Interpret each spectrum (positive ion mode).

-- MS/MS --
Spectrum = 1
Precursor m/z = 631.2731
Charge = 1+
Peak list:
43.017   36 [C2H3O+]
57.070   37 [C4H9+]
83.049   58 [C5H7O+]
85.063   19 [C5H9O+]
143.085   54 [C11H11+]
147.080   20 [C10H11O+]
161.095   52 [C11H13O+]
171.080   54 [C12H11O+]
173.095   17 [C12H13O+]
185.095   28 [C13H13O+]
188.083   23 [C12H12O2+•]
189.091   100 [C12H13O2+]
205.086   17 [C12H13O3+]
207.102   15 [C12H15O3+]
213.090   69 [C14H13O2+]
215.106   43 [C14H15O2+]
217.084   20
231.101   42 [C14H15O3+]
237.088   22 [C14H14NaO2+]
251.091   17 [C13H15O5+]
277.107   34 [C15H17O5+]
295.131   21
ID: Best ion formula, uncertain: C31H44NaO12+. A better scan would help confirm this. RT = 3.2 min

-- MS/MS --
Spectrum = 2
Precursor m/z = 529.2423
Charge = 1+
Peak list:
83.010   13 [C2H4NaO2+]
111.005   4
123.041   100 [C5H8NaO2+]
157.101   22 [C12H13+]
179.083   18
249.089   61
267.099   6
279.135   3
339.157   6
367.151   7 [C20H24NaO5+]
ID: Best ion formula, uncertain: C27H38NaO9+. RT = 2.9 min.
Chance of each structure for C27H38O9 [M+Na]+: CC=C(C)C(=O)OC1C=C(C)C2C3OC(=O)C(C)(O)C3C(OC(=O)C(C)CC)CC(C)(OC(C)=O)C12: 21%; not listed: 79%

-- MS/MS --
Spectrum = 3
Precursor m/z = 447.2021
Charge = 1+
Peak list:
43.017   10 [C2H3O+]
43.054   4
55.054   36 [C4H7+]
83.049   100 [C5H7O+]
83.083   5
143.085   16 [C11H11+]
147.080   6 [C10H11O+]
161.095   5 [C11H13O+]
169.064   7 [C12H9O+]
171.079   8 [C12H11O+]
172.087   4
173.096   6 [C12H13O+]
189.091   34 [C12H13O2+]
199.075   8 [C13H11O2+]
205.086   4
213.091   4
215.107   7 [C14H15O2+]
217.085   6 [C13H13O3+]
231.101   14 [C14H15O3+]
233.080   4 [C13H13O4+]
241.086   5 [C15H13O3+]
341.018   7
ID: Ion C24H31O8+, likely [M+H]+ of C24H30O8; structure open. RT = 3.1 min

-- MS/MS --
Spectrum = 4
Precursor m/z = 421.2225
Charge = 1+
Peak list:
57.069   14 [C4H9+]
127.112   19 [C8H15O+]
143.085   27 [C11H11+]
147.080   17 [C10H11O+]
161.095   43 [C11H13O+]
171.080   13 [C12H11O+]
185.058   18 [C12H9O2+]
189.091   23 [C12H13O2+]
205.085   14 [C12H13O3+]
213.091   35 [C14H13O2+]
215.106   61 [C14H15O2+]
217.086   19 [C13H13O3+]
231.101   32 [C14H15O3+]
233.081   37 [C13H13O4+]
233.117   38 [C14H17O3+]
241.085   30
251.090   22 [C13H15O5+]
259.096   70 [C15H15O4+]
277.107   100 [C15H17O5+]
295.118   33 [C15H19O6+]
377.195   66 [C21H29O6+]
421.221   47 [precursor]
ID: Best ion formula, uncertain: C23H33O7+. Possibly formed in the source. RT = 3.4 min

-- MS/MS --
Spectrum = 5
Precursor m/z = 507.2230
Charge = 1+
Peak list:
43.017   31 [C2H3O+]
43.053   5 [C3H7+]
55.054   100 [C4H7+]
83.049   64 [C5H7O+]
119.049   2
119.086   4 [C9H11+]
128.062   9
143.085   14 [C11H11+]
147.080   16 [C10H11O+]
161.096   12 [C11H13O+]
171.080   7 [C12H11O+]
172.088   4
173.095   6 [C12H13O+]
185.095   5 [C13H13O+]
188.083   4
189.091   27 [C12H13O2+]
199.075   4 [C13H11O2+]
203.106   3
205.086   4
213.090   8 [C14H13O2+]
231.101   9 [C14H15O3+]
233.080   3
ID: Best ion formula, uncertain: C26H35O10+. RT = 3.1 min

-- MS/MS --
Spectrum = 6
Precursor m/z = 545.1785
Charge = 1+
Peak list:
55.054   90 [C4H7+]
69.034   4 [C4H5O+]
83.049   100 [C5H7O+]
83.099   4
109.100   6 [C8H13+]
111.003   11
121.101   4 [C9H13+]
133.062   13
139.004   2
142.076   8
157.101   31 [C12H13+]
252.123   5
296.152   6
383.114   9
ID: Ion C26H34KO10+, likely [M+K]+ of C26H34O10; structure open. Another ion of the same compound would help confirm this. RT = 3.3 min

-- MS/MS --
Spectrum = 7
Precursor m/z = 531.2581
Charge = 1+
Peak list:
83.010   6 [C2H4NaO2+]
111.005   2
125.057   11 [C5H10NaO2+]
129.069   6 [C10H9+]
133.101   3
141.072   4
142.077   42 [C11H10+•]
156.094   3
157.101   100 [C12H13+]
157.164   4
158.105   4
249.088   9 [C15H14NaO2+]
ID: Ion C27H40NaO9+, likely [M+Na]+ of C27H40O9; structure open. Another ion of the same compound would help confirm this. RT = 3.0 min

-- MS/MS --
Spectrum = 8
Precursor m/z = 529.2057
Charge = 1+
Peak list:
83.048   7 [C5H7O+ (piece *C(=O)C(C)=CC)]
156.094   1
171.101   2 [C9H15O3+ (piece *C(C)(O)C(C)OC(=O)C(C)=CC)]
184.117   1
193.083   35 [C9H14NaO3+]
193.134   1
239.089   1
291.122   15 [C16H19O5+ (piece *C(C)C(OC(=O)C(C)=CC)c1cc(OC)c2c(c1)OCO2)]
341.173   1
429.152   12
430.153   1
529.204   100 [precursor]
ID: Likely Neohelmanthicin A, CC=C(C)C(=O)OC(c1cc(OC)c2c(c1)OCO2)C(C)OC(=O)C(C)(O)C(C)OC(=O)C(C)=CC (C26H34O10, [M+Na]+). Likely class: Benzodioxoles. RT = 3.4 min.
Chance of each structure for C26H34O10 [M+Na]+: Neohelmanthicin A, CC=C(C)C(=O)OC(c1cc(OC)c2c(c1)OCO2)C(C)OC(=O)C(C)(O)C(C)OC(=O)C(C)=CC: 72%; CC=C(C)C(=O)OC(c1cc(OC)c2c(c1)OCO2)C(C)OC(=O)C(C)(OC(=O)C(C)=CC)C(C)O: 3%; not listed: 25%

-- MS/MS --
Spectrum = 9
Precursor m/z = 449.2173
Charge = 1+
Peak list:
41.037   11
43.018   85 [C2H3O+]
43.054   26 [C3H7+]
57.069   100 [C4H9+]
69.032   13 [C4H5O+]
91.054   16 [C7H7+]
117.070   18 [C9H9+]
127.052   12
128.062   25 [C10H8+•]
141.069   20 [C11H9+]
143.085   56 [C11H11+]
145.063   11
147.080   24 [C10H11O+]
160.087   28 [C11H12O+•]
161.096   44 [C11H13O+]
167.084   17 [C13H11+]
170.069   14
171.081   28 [C12H11O+]
189.090   25 [C12H13O2+]
205.085   16 [C12H13O3+]
213.091   17 [C14H13O2+]
251.091   15 [C13H15O5+]
ID: Best ion formula, uncertain: C24H33O8+. RT = 3.2 min

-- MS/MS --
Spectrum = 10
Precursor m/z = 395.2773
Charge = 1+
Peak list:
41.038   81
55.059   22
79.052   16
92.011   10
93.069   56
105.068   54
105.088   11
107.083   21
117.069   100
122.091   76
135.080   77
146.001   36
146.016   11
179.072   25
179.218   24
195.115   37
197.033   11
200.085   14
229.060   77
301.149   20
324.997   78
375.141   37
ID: Best ion formula, uncertain: C23H39O5+. Much of the strong signal is not assigned to this ion. RT = 3.1 min

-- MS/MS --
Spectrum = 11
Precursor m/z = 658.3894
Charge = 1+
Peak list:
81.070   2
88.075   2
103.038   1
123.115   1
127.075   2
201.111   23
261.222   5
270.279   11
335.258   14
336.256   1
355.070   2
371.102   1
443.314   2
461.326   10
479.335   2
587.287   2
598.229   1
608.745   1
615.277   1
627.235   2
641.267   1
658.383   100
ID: Low-mass fragments fit 103.038 C4H7O3+, 88.075 C4H10NO+, 81.070 C6H9+. No confident formula. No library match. RT = 3.2 min

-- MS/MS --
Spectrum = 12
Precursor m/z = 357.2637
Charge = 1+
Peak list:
55.054   48 [C4H7+]
57.033   61 [C3H5O+]
67.054   68 [C5H7+]
69.070   34 [C5H9+]
81.069   90 [C6H9+]
83.085   100 [C6H11+]
93.070   36 [C7H9+]
97.101   84 [C7H13+]
109.100   54 [C8H13+]
119.084   35
121.102   40 [C9H13+]
123.115   36
125.096   41 [C8H13O+]
135.117   64 [C10H15+]
137.133   35 [C10H17+]
141.021   36
149.132   56 [C11H17+]
153.127   39 [C10H17O+]
205.194   48 [C15H25+]
223.205   68 [C15H27O+]
283.226   52 [C17H31O3+]
357.262   74 [precursor]
ID: Best ion formula, uncertain: C20H37O5+. RT = 2.8 min

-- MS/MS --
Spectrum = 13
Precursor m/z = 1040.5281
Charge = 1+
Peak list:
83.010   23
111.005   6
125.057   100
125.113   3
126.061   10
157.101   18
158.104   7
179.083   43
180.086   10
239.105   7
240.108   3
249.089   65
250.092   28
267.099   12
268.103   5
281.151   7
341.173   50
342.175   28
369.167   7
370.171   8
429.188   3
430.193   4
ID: Ion formula C54H80NaO18+; adduct and structure open. The selected precursor is its M+1 isotope peak. RT = 3.0 min

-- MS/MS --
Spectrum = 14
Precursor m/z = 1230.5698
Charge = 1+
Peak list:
83.049   11 [C5H7O+]
143.085   3
231.100   3
259.095   3
277.106   2
319.151   4 [C18H23O5+]
347.149   2
359.147   2
447.201   100 [C24H31O8+]
447.308   4
448.200   5 [C16H34NO13+]
507.222   100 [C26H35O10+]
507.335   3
508.226   3
547.254   16
624.301   22
ID: Best ion formula, uncertain: C62H88NO24+. Another ion of the same compound would help confirm this. RT = 3.1 min

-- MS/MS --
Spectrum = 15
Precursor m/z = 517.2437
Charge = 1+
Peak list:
43.053   3
83.009   43
83.048   4
95.086   3
111.005   14
111.041   98
133.100   3
157.101   56 [C12H13+]
158.105   5
179.082   42
180.085   3
221.152   5 [C14H21O2+]
239.103   3
245.111   3
249.089   100 [C17H13O2+]
260.151   3
267.101   13 [C17H15O3+]
267.135   7
327.156   23 [C20H23O4+]
355.151   16 [C21H23O5+]
402.143   3
407.296   4
ID: Best ion formula, uncertain: C28H37O9+. A better scan would help confirm this. RT = 2.9 min

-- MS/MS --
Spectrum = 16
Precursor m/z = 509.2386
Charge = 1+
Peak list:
57.070   41 [C4H9+]
85.065   36 [C5H9O+]
143.085   57 [C11H11+]
161.096   62 [C11H13O+]
189.090   46 [C12H13O2+]
199.074   31 [C13H11O2+]
205.085   28 [C12H13O3+]
213.090   16 [C14H13O2+]
215.106   19 [C14H15O2+]
217.086   54 [C13H13O3+]
231.101   81 [C14H15O3+]
233.081   16 [C13H13O4+]
249.111   15 [C14H17O4+]
259.097   57 [C15H15O4+]
259.130   14 [C16H19O3+]
277.107   100 [C15H17O5+]
319.154   32 [C18H23O5+]
335.149   22 [C18H23O6+]
347.149   35 [C19H23O6+]
361.165   12 [C20H25O6+]
365.159   31 [C19H25O7+]
449.217   81 [C24H33O8+]
ID: Best ion formula, uncertain: C26H37O10+. RT = 3.2 min

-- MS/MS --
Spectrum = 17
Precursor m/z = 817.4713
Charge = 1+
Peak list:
43.018   1 [C2H3O+]
61.028   1 [C2H5O2+]
85.028   1 [C4H5O2+]
109.100   2
307.225   1
348.181   1
349.198   12
425.212   2
491.260   12
507.257   2
567.276   6
568.276   1
593.232   1
607.301   1
637.413   1
689.386   2
691.361   1 [C35H56NaO12+]
703.404   2
731.397   1
747.417   1
771.425   2 [C41H64NaO12+]
817.470   100 [precursor]
ID: Best ion formula, uncertain: C43H70NaO13+. A better scan would help confirm this. RT = 3.2 min.
Chance of each structure for C43H70O13 [M+Na]+: CCOC1(C(=O)C(C)C)CC(C)C2C(CC3(C)C4CC(O)C5C(C)(C)C(OC6OCC(O)C(O)C6OC6OC(C)C(O)C(O)C6O)CCC56CC46CCC23C)O1: 10%; COC(=O)C1OC(OC2C(OC3CCC4(C)C(CCC5(C)C4CC=C4C6CC(C)(CO)CCC6(C)CCC45C)C3(C)C)OC(CO)C(O)C2O)C(O)C(O)C1O: 6%; not listed: 84%

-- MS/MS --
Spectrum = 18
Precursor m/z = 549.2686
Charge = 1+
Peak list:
111.041   15 [C4H8NaO2+]
125.020   46 [C4H6NaO3+]
157.101   6 [C12H13+]
179.083   7
249.088   6
281.115   4
299.125   40
387.178   100 [C20H28NaO6+]
388.181   5
401.194   2
489.246   4
ID: Best ion formula, uncertain: C27H42NaO10+. RT = 2.9 min

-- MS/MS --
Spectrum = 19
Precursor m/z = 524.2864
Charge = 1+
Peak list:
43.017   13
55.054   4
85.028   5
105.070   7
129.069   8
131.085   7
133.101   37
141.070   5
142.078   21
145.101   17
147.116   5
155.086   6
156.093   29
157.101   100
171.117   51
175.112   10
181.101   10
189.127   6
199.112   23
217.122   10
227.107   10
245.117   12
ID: Low-mass fragments fit 171.117 C13H15+, 157.101 C12H13+, 155.086 C12H11+, 145.101 C11H13+, 141.070 C11H9+, 133.101 C10H13+, 131.085 C10H11+, 129.069 C10H9+, 105.070 C8H9+, 85.028 C4H5O2+, 43.017 C2H3O+. Formula candidates: C27H42NO9+ 0.31. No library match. RT = 2.9 min

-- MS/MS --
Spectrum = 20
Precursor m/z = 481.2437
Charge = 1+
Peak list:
43.017   55 [C2H3O+]
57.069   100 [C4H9+]
67.054   9 [C5H7+]
105.069   9 [C8H9+]
119.085   12 [C9H11+]
128.061   9
133.101   10 [C10H13+]
143.085   26 [C11H11+]
145.064   11 [C10H9O+]
146.072   43 [C10H10O+•]
147.080   78 [C10H11O+]
161.096   44 [C11H13O+]
162.067   9
171.079   17 [C12H11O+]
185.095   9 [C13H13O+]
187.075   10 [C12H11O2+]
189.091   37 [C12H13O2+]
205.085   13 [C12H13O3+]
213.091   14 [C14H13O2+]
231.101   14 [C14H15O3+]
233.080   9 [C13H13O4+]
251.091   13 [C13H15O5+]
ID: Best ion formula, uncertain: C25H37O9+. RT = 3.4 min

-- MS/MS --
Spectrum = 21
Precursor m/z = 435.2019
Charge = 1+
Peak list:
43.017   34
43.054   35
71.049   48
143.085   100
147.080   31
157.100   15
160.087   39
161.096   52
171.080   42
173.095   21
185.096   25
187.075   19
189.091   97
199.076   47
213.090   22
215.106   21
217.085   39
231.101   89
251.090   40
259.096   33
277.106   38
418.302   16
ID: Probably not a sample metabolite as such: calcium adduct ion, CaC17H35N2O8+. RT = 3.0 min

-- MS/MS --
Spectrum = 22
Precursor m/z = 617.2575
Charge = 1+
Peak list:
43.017   27 [C2H3O+]
43.053   29 [C3H7+]
71.049   16 [C4H7O+]
81.069   19 [C6H9+]
83.048   54 [C5H7O+]
143.085   57 [C11H11+]
145.101   24 [C11H13+]
160.088   13 [C11H12O+•]
161.096   36 [C11H13O+]
167.084   12
171.081   14
173.096   23 [C12H13O+]
185.094   16
189.091   100 [C12H13O2+]
197.097   14 [C14H13O+]
213.090   46
231.100   45
241.086   19 [C15H13O3+]
255.100   13
259.096   32 [C15H15O4+]
277.107   14 [C15H17O5+]
281.115   19
ID: [M+Na]+ of C30H42O12; best candidate, uncertain: CC=C(C)C(=O)OC1C(C)=C2C(C1OC(=O)CCC)C(C)(OC(C)=O)CC(OC(=O)CCC)C1(O)C2OC(=O)C1(C)O. A better scan would help confirm this. RT = 3.0 min.
Chance of each structure for C30H42O12 [M+Na]+: CC=C(C)C(=O)OC1C(C)=C2C(C1OC(=O)CCC)C(C)(OC(C)=O)CC(OC(=O)CCC)C1(O)C2OC(=O)C1(C)O: 65%; not listed: 35%

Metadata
Source: Thapsia garganica
Preparation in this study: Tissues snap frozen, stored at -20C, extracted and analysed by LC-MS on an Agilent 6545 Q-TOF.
Dataset: Thapsia Chemical Defense
Repository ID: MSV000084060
